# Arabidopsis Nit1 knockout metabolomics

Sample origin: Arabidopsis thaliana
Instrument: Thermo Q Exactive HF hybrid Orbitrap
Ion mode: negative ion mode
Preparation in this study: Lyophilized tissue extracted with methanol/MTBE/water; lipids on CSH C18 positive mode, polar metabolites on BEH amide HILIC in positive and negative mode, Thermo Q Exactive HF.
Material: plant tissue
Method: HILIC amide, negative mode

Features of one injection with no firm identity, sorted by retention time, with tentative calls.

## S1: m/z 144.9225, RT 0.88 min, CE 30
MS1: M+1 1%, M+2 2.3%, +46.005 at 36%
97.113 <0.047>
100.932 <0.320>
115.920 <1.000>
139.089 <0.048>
Likely inorganic or metal-containing ion.

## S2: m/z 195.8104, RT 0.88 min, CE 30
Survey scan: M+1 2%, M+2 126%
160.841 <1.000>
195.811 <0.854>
Likely inorganic or metal-containing ion. A better scan would help confirm this.

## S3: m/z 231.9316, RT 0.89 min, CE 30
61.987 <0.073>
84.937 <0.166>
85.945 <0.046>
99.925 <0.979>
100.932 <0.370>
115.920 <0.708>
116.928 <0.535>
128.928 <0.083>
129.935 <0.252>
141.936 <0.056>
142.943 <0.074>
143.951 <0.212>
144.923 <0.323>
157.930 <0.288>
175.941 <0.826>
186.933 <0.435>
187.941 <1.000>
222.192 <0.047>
Likely inorganic or metal-containing ion.

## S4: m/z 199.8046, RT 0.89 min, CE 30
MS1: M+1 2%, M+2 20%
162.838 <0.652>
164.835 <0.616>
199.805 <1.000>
Likely inorganic or metal-containing ion. A better scan would help confirm this.

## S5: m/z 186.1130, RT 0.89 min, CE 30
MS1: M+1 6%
57.974 <0.021>
61.987 <0.046>
115.920 <0.057>
125.096 <0.697> "C8H13O-"
128.034 <0.021>
139.872 <0.080>
157.882 <0.022>
186.113 <1.000> "precursor"
Tentatively 9-amino-9-oxononanoic acid, NC(=O)CCCCCCCC(=O)O (C9H17NO3, [M-H]-).
Structure candidates for C9H17NO3 [M-H]-, most likely first: 9-amino-9-oxononanoic acid, NC(=O)CCCCCCCC(=O)O (0.59); 3-(2-amino-2-oxoethyl)-5-methylhexanoic acid, CC(C)CC(CC(N)=O)CC(=O)O (0.04); something else (0.37)

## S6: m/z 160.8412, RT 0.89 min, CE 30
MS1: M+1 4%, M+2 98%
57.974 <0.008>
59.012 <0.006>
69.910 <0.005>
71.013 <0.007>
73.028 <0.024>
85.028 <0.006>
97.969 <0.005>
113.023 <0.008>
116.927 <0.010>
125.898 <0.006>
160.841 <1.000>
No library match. No confident formula.

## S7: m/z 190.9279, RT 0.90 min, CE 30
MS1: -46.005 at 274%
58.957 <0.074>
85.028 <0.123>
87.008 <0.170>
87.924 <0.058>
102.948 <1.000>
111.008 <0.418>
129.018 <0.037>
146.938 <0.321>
Likely inorganic or metal-containing ion.

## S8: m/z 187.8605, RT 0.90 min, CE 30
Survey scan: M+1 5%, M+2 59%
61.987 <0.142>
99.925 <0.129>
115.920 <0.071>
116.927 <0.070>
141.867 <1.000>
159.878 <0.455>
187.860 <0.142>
Likely inorganic or metal-containing ion.

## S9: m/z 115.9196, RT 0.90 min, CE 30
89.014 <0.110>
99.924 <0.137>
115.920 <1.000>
Likely inorganic or metal-containing ion. A better scan would help confirm this.

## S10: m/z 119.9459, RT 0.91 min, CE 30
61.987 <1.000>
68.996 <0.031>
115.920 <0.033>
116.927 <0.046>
Likely inorganic or metal-containing ion.

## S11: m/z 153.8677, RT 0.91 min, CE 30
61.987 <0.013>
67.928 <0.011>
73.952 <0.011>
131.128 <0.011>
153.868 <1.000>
Likely inorganic or metal-containing ion.

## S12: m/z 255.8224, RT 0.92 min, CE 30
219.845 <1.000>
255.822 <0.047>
Likely inorganic or metal-containing ion. A better scan would help confirm this.

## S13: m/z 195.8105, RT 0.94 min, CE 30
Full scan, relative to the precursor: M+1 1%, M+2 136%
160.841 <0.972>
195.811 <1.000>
Likely inorganic or metal-containing ion. A better scan would help confirm this.

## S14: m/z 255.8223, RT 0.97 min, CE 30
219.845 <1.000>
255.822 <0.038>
Likely inorganic or metal-containing ion. A better scan would help confirm this.

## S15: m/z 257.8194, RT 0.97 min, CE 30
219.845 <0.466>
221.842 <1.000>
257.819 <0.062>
Likely inorganic or metal-containing ion.
